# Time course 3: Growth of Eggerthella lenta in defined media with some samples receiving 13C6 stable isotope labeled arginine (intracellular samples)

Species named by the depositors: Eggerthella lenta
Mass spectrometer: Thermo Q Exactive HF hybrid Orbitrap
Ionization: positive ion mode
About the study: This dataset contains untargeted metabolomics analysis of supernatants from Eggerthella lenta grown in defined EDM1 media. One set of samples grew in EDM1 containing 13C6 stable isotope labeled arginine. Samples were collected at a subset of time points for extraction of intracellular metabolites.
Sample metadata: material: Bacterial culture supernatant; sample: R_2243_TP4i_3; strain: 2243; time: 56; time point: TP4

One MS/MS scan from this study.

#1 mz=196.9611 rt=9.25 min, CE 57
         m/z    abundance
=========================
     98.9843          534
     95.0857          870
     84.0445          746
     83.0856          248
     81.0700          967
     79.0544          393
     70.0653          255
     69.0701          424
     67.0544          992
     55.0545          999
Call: The ion at 98.9843 would be the monomer if this is a proton-bound dimer. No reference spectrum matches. Formula: undetermined. Mass differences fit H3PO4 to 98.9843. The spectrum may be mixed.
